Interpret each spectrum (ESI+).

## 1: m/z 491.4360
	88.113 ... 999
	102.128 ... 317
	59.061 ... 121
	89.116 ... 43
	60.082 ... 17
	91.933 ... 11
Ranked ion formulas (unconfirmed): C34H55N2+ (score 0.75, explains 87%). Assuming C34H55N2+: fragments: 102.128 C6H16N+, 88.113 C5H14N+, 59.061 C2H7N2+. Retention time: 6.2 min.

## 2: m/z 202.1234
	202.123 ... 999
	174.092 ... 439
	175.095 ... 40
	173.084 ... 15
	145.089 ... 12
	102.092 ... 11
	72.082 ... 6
[M+H]+ of C13H15NO; best candidate, uncertain: 6-ethoxy-2,4-dimethylquinoline, CCOc1ccc2nc(C)cc(C)c2c1. Retention time: 6.2 min.
Ranked candidates for C13H15NO [M+H]+: 66% 6-ethoxy-2,4-dimethylquinoline, CCOc1ccc2nc(C)cc(C)c2c1 | 34% not listed
Peak formulas, by exact mass: 202.123 C13H16NO+ (precursor) | 174.092 C11H12NO+

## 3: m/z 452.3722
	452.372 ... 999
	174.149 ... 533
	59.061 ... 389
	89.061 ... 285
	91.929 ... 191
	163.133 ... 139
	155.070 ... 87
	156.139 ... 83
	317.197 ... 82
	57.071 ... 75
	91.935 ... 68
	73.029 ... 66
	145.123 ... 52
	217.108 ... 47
C25H51NNaO4+; most likely C25H51NO4 as [M+Na]+. No structure assigned. This ion alone may not settle the call. Retention time: 6.2 min.
Peak formulas, by exact mass: 452.372 C25H51NNaO4+ (precursor) | 174.149 C9H20NO2+ | 163.133 C8H19O3+ | 156.139 C9H18NO+ | 155.070 C8H11O3+ | 145.123 C8H17O2+ | 73.029 C3H5O2+ | 57.071 C4H9+

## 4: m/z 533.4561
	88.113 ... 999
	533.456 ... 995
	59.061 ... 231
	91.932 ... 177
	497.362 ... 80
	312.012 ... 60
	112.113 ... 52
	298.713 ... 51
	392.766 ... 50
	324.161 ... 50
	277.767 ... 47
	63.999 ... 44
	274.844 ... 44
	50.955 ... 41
The ion is C32H62NaO4+. This ion alone may not settle the call. Some main peaks are unassigned, so the spectrum may be mixed. Retention time: 6.3 min.

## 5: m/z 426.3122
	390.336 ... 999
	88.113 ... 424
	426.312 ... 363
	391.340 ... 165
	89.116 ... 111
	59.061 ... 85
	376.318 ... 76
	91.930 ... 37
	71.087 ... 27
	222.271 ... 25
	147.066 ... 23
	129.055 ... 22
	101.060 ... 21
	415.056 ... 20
Mass differences fit HCl to 390.336. Small ions: 88.113 C5H14N+, 59.061 C2H7N2+. Retention time: 6.3 min.

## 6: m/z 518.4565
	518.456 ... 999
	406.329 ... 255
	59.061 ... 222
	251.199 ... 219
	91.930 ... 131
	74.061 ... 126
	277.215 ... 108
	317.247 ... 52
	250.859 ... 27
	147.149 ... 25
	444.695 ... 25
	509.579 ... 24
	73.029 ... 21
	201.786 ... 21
Small ions: 147.149 C7H19N2O+, 74.061 C3H8NO+, 73.029 C3H5O2+, 59.061 C2H7N2+. Retention time: 6.3 min.

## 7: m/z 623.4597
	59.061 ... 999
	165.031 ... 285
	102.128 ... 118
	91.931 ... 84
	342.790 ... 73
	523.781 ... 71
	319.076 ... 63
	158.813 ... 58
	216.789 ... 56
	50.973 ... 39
Small ions: 102.128 C6H16N+, 59.061 C2H7N2+. Retention time: 6.3 min.

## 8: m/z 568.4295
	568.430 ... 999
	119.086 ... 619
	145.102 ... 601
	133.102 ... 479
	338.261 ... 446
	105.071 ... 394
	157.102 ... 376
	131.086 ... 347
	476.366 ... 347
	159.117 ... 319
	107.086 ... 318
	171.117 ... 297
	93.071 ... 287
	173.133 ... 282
Small ions: 145.102 C11H13+, 133.102 C10H13+, 119.086 C9H11+, 107.086 C8H11+, 105.071 C8H9+, 93.071 C7H9+. Retention time: 6.3 min.

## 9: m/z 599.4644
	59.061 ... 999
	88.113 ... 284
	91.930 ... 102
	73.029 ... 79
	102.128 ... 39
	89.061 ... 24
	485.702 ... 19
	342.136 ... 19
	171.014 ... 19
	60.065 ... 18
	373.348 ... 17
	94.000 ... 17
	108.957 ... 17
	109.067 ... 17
Tentative composition C33H63N2O7+. This ion alone may not settle the call. Retention time: 6.4 min.
Peak formulas, by exact mass: 88.113 C5H14N+ | 73.029 C3H5O2+ | 59.061 C2H7N2+

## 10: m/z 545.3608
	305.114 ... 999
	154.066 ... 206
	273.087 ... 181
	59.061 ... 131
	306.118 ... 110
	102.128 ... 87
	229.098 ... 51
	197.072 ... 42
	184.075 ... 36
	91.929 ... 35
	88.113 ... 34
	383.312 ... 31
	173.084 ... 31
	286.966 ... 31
Small ions: 102.128 C6H16N+, 59.061 C2H7N2+. Ranked ion formulas (unconfirmed): C31H49N2O6+ (score 0.14, explains 75%). Retention time: 6.4 min.

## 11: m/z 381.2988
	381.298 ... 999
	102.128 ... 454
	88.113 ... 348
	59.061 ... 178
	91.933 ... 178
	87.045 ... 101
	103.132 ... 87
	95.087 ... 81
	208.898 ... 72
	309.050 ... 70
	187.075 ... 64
Tentative composition C21H42NaO4+. This scan alone may not settle the call. Some main peaks are unassigned, so the spectrum may be mixed. Retention time: 6.4 min.

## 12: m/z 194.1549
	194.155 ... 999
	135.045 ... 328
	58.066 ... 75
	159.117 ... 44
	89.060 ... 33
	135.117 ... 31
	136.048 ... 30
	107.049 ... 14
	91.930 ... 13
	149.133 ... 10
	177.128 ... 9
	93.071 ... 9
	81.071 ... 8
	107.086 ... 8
C12H20NO+; most likely C12H19NO as [M+H]+. No structure assigned. Retention time: 6.4 min.

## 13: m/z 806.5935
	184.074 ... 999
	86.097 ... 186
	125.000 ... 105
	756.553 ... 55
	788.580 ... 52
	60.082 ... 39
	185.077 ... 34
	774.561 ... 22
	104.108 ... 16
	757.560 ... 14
Tentatively the lipid PC 35:1;O2 (C43H84NO10P, [M+H]+). Retention time: 6.4 min.
Peak formulas, by exact mass: 788.580 C43H83NO9P+ | 756.553 C42H79NO8P+ | 184.074 C5H15NO4P+ | 125.000 C2H6O4P+ | 86.097 C5H12N+

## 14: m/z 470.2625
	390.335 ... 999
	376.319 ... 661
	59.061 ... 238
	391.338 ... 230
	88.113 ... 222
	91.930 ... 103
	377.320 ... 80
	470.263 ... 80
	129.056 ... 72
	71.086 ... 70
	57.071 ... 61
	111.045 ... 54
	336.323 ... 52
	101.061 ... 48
Tentative composition C23H46BrNNaO2+. Retention time: 6.5 min.
Ranked candidates for C23H46BrNO2 [M+Na]+: 7% 23-bromo-N-hydroxytricosanamide, O=C(CCCCCCCCCCCCCCCCCCCCCCBr)NO | 3% N-bromo-N-hydroxytricosanamide, CCCCCCCCCCCCCCCCCCCCCCC(=O)N(O)Br | 90% not listed
Peak formulas, by exact mass: 470.263 C23H46BrNNaO2+ (precursor) | 390.335 C23H45NNaO2+ | 376.319 C22H43NNaO2+ | 336.323 C20H43NNaO+ | 101.061 C5H9O2+ | 88.113 C5H14N+ | 71.086 C5H11+ | 57.071 C4H9+

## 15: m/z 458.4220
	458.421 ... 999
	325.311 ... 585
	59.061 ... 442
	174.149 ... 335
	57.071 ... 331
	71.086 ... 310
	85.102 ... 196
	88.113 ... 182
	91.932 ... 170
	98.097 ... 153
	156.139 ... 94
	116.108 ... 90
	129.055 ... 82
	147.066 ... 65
Tentative composition C27H56NO4+. This scan alone may not settle the call. Retention time: 6.5 min.
Peak formulas, by exact mass: 458.421 C27H56NO4+ (precursor) | 325.311 C21H41O2+ | 174.149 C9H20NO2+ | 156.139 C9H18NO+ | 147.066 C6H11O4+ | 129.055 C6H9O3+ | 116.108 C6H14NO+ | 98.097 C6H12N+ | 88.113 C5H14N+ | 85.102 C6H13+ | 71.086 C5H11+ | 57.071 C4H9+

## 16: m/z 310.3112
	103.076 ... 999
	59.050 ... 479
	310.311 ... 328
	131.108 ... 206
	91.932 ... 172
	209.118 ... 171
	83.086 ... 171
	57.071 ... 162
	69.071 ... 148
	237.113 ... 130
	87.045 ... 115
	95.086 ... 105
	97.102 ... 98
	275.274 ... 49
The ion is C20H40NO+. Some main peaks are unassigned, so the spectrum may be mixed. Retention time: 6.5 min.

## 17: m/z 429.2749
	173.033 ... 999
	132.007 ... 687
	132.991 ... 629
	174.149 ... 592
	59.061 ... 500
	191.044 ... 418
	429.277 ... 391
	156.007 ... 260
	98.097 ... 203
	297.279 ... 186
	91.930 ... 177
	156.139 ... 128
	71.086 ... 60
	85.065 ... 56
Small ions: 98.097 C6H12N+, 71.086 C5H11+, 59.061 C2H7N2+. Retention time: 6.5 min.

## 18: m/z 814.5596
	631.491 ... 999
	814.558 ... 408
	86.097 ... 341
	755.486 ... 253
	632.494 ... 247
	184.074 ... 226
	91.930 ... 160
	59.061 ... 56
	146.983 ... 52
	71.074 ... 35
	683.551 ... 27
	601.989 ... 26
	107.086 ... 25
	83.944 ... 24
Likely the lipid PC 34:1;O2 (C42H82NO10P, [M+Na]+). Retention time: 6.5 min.
Peak formulas, by exact mass: 814.558 C42H82NNaO10P+ (precursor) | 755.486 C39H73NaO10P+ | 146.983 C2H5NaO4P+ | 86.097 C5H12N+

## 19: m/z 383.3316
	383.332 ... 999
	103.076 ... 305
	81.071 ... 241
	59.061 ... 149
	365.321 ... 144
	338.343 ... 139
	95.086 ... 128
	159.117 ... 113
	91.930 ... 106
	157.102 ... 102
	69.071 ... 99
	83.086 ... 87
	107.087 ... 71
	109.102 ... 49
The ion is C27H43O+. Retention time: 6.5 min.
Ranked candidates: 4% CC(C)CCCC(C)C1CCC2C3=CC=C4CC(O)CCC4(C)C3=CCC21C as [M+H]+ | 3% 7alpha,25-dihydroxycholesterol, CC(CCCC(C)(C)O)C1CCC2C3C(O)C=C4CC(O)CCC4(C)C3CCC12C as [M+H-2H2O]+ | 3% alfacalcidol, C=C1C(=CC=C2CCCC3(C)C2CCC3C(C)CCCC(C)C)CC(O)CC1O as [M+H-H2O]+ | 90% not listed
Peak formulas, by exact mass: 383.332 C27H43O+ (precursor) | 365.321 C27H41+ | 159.117 C12H15+ | 157.102 C12H13+ | 109.102 C8H13+ | 107.087 C8H11+ | 95.086 C7H11+ | 83.086 C6H11+ | 81.071 C6H9+ | 69.071 C5H9+

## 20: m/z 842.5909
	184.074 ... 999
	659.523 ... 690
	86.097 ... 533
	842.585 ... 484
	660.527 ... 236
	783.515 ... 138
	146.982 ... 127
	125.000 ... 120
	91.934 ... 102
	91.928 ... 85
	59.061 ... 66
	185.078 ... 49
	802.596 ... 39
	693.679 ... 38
Small ions: 86.097 C5H12N+, 59.061 C2H7N2+. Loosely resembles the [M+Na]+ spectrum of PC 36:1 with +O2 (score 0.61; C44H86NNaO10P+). Retention time: 6.6 min.

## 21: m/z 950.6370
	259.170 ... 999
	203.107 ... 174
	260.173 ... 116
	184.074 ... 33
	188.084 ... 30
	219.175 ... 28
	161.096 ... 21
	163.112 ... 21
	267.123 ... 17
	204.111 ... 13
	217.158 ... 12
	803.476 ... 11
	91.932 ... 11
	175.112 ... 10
Tentative composition C56H88NO11+. Retention time: 6.6 min.
Peak formulas, by exact mass: 259.170 C17H23O2+ | 203.107 C13H15O2+

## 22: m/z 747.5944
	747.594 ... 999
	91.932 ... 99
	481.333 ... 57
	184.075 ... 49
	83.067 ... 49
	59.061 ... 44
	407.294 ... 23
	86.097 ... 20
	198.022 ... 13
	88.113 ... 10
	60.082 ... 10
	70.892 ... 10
Small ions: 88.113 C5H14N+, 86.097 C5H12N+, 60.082 C3H10N+, 59.061 C2H7N2+. Retention time: 6.6 min.

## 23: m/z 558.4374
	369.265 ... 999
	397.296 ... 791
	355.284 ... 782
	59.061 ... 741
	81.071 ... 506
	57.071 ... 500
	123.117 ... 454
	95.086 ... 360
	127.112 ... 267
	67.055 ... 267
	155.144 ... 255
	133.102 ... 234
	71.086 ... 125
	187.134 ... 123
Tentative composition C31H60NO7+. Retention time: 6.6 min.
Peak formulas, by exact mass: 397.296 C23H41O5+ | 369.265 C21H37O5+ | 355.284 C21H39O4+ | 187.134 C10H19O3+ | 155.144 C10H19O+ | 133.102 C10H13+ | 127.112 C8H15O+ | 123.117 C9H15+ | 95.086 C7H11+ | 81.071 C6H9+ | 71.086 C5H11+ | 67.055 C5H7+ | 57.071 C4H9+

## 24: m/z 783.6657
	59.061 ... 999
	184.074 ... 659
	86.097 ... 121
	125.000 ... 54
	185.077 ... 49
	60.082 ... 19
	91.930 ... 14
Small ions: 86.097 C5H12N+, 59.061 C2H7N2+. Retention time: 6.6 min.

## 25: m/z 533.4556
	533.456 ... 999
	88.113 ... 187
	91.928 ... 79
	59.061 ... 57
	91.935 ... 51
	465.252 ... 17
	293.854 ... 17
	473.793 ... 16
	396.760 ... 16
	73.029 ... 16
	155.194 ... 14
The ion is C32H62NaO4+. This ion alone may not settle the call. Retention time: 6.6 min.

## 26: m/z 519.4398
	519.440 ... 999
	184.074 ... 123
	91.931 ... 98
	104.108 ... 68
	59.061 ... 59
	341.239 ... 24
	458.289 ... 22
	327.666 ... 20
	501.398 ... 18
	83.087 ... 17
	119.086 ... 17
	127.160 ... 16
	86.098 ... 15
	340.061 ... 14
Small ions: 119.086 C9H11+, 104.108 C5H14NO+, 86.098 C5H12N+, 83.087 C6H11+, 59.061 C2H7N2+. Commonly read as 104.108 (choline), though other structures fit. Retention time: 6.6 min.

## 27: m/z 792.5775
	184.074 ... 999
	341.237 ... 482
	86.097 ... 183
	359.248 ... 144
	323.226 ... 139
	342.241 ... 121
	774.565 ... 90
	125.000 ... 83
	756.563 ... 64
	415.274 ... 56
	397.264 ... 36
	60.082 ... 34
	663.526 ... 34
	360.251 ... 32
C42H83NO10P+; most likely C42H82NO10P as [M+H]+. No structure assigned. Likely class: Glycerophospholipids. Retention time: 6.6 min.
Peak formulas, by exact mass: 774.565 C42H81NO9P+ | 756.563 C42H79NO8P+ | 323.226 C19H31O4+ | 184.074 C5H15NO4P+ | 125.000 C2H6O4P+ | 86.097 C5H12N+

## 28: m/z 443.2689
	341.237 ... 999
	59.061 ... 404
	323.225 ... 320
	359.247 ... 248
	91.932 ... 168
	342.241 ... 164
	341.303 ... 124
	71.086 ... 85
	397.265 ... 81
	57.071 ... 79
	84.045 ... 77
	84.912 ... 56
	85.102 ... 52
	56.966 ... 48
Small ions: 85.102 C6H13+, 84.045 C4H6NO+, 71.086 C5H11+, 59.061 C2H7N2+, 57.071 C4H9+. Ranked ion formulas (unconfirmed): C21H39N4O4S+ (score 0.19, explains 79%). Retention time: 6.6 min.

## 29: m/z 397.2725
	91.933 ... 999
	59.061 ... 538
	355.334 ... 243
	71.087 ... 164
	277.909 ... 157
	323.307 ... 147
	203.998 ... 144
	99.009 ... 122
The ion is C21H42KO4+. This ion alone may not settle the call. Some main peaks are unassigned, so the spectrum may be mixed. Retention time: 6.7 min.

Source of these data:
Organism: Homo sapiens
Mass spectrometer: Q-Exactive
Preparation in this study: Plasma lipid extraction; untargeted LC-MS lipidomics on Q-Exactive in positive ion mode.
Material: plasma
Clinical group: early-stage lung cancer
Method: positive mode LC-MS, Q-Exactive
Dataset: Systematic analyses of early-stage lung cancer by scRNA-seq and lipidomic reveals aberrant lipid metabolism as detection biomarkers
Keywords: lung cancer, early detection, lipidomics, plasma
